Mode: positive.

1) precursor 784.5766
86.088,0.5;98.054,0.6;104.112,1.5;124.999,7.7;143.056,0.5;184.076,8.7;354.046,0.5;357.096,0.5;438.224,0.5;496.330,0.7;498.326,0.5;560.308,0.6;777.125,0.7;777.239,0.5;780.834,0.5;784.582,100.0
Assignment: Ion C44H83NO8P+, likely [M+H]+ of C44H82NO8P; structure open. Estimated probability 0.79. RT = 8.9 min.
Fragment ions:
124.999 C2H6O4P+
184.076 C12H10NO+
438.224 C19H37NO8P+
784.582 C44H83NO8P+ precursor

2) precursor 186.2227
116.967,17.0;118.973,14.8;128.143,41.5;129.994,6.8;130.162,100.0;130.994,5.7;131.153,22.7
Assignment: Small ions: 128.143 C8H18N+. Formula: undetermined. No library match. RT = 8.9 min

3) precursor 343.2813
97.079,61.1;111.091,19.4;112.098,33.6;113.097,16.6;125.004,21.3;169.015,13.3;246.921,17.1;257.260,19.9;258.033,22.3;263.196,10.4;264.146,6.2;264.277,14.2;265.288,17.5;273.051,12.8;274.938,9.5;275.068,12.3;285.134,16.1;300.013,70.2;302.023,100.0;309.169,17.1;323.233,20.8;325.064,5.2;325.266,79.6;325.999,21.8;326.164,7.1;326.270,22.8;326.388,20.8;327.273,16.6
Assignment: Tentative composition C20H39O4+. Some main peaks are unassigned, so the spectrum may be mixed. RT = 9.0 min

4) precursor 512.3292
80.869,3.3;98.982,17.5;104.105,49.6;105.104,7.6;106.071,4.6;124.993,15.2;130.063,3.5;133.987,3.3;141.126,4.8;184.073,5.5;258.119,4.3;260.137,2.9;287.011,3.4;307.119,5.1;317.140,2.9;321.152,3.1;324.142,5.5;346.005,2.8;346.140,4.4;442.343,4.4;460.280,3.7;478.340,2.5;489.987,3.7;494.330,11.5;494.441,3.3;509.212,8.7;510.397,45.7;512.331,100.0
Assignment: Tentative composition C24H51NO8P+. Some main peaks are unassigned, so the spectrum may be mixed. RT = 9.1 min

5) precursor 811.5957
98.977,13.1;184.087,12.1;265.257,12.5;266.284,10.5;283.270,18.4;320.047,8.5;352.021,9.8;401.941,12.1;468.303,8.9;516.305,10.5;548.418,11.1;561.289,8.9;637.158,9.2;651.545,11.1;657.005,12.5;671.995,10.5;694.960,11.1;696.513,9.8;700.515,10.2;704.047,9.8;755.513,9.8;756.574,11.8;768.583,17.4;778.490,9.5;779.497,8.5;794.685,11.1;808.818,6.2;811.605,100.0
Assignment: Tentative composition C46H85NO8P+. What was isolated is the M+1 isotope of that ion. RT = 9.1 min

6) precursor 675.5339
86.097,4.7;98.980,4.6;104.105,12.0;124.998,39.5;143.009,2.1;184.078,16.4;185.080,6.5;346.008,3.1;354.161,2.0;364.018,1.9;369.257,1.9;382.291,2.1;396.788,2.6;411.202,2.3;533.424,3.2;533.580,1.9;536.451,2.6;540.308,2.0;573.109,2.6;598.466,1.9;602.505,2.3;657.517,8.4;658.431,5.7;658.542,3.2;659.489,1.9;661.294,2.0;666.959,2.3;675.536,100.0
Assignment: Ion C37H76N2O6P+, likely [M+H]+ of C37H75N2O6P; structure open. This scan alone may not settle the call. Estimated probability 0.76. RT = 9.1 min.
Fragment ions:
86.097 C5H12N+
104.105 C5H14NO+
675.536 C37H76N2O6P+ precursor

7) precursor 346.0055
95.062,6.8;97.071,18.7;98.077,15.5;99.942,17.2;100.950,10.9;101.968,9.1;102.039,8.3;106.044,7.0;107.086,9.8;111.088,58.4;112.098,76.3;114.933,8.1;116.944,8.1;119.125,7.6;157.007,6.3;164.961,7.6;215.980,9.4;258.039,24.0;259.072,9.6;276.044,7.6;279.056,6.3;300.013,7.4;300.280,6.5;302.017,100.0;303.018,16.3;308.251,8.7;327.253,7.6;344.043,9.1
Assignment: Mass differences fit CO2 to 302.017. Small ions: 107.086 C8H11+. Formula: undetermined. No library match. RT = 9.1 min

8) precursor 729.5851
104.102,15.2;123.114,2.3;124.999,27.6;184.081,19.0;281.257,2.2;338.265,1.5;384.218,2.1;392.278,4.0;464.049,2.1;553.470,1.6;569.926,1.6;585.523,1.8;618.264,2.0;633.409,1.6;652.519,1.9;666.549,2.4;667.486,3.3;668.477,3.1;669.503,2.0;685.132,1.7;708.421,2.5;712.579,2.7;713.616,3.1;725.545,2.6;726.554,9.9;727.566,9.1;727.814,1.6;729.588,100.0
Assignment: Likely the lipid SM 36:2;O2 (C41H81N2O6P, [M+H]+). RT = 9.2 min

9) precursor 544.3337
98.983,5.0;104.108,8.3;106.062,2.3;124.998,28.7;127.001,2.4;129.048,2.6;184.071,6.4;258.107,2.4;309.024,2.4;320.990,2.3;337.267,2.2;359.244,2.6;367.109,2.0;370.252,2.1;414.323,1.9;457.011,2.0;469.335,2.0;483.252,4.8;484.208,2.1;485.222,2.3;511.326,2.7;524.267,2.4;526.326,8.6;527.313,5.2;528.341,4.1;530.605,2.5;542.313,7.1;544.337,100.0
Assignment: Tentative composition C28H51NO7P+. RT = 9.3 min

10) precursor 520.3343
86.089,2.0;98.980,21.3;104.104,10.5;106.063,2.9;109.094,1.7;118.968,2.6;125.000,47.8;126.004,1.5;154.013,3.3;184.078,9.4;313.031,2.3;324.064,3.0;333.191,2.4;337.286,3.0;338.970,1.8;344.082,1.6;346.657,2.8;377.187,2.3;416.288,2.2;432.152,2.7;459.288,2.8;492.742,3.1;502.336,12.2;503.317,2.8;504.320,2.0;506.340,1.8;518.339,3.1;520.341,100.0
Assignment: Composition C26H51NO7P+; not identified further. RT = 9.3 min

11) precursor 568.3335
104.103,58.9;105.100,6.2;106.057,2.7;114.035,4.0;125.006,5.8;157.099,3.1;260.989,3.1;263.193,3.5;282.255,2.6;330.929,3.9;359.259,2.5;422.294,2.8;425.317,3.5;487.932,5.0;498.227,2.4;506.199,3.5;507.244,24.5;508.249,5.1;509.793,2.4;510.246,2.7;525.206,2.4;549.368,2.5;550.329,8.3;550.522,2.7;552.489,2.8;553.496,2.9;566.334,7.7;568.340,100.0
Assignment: Tentative composition C30H51NO7P+. RT = 9.4 min

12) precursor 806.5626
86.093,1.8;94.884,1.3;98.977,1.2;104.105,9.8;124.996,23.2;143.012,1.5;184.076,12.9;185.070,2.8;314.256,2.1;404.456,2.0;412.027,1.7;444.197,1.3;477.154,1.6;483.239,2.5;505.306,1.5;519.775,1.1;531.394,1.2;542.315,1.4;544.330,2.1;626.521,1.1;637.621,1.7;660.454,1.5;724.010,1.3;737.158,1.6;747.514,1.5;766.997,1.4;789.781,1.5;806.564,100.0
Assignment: Composition C46H81NO8P+; not identified further. This scan alone may not settle the call. RT = 9.4 min

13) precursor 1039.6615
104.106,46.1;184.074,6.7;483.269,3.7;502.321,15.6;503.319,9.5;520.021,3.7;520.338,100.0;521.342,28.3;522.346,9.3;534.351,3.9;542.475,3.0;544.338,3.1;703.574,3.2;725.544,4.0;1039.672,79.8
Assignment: Tentative composition C52H101N2O14P2+. RT = 9.4 min

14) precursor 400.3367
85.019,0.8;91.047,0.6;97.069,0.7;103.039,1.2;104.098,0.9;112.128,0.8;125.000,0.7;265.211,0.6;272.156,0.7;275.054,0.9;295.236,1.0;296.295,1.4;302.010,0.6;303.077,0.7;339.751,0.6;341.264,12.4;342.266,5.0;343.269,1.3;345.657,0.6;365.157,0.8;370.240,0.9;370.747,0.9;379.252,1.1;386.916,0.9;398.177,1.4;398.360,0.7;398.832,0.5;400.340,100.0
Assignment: Tentative composition C23H46NO4+. RT = 9.5 min

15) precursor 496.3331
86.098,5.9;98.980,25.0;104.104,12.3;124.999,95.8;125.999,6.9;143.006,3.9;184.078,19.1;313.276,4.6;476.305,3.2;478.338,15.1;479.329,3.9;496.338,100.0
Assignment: Tentative composition C24H51NO7P+. This scan alone may not settle the call. Estimated probability 0.79. RT = 9.6 min.
Fragment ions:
124.999 C2H6O4P+
496.338 C24H51NO7P+ precursor

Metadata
Source: Homo sapiens
MS platform: micrOTOF-Q II
Study design: Metabolomics and lipidomics of cells infected with SARS-CoV-2 to find biomarkers of the inflammatory condition.
Method: HPLC-MS, micrOTOF-Q II
Data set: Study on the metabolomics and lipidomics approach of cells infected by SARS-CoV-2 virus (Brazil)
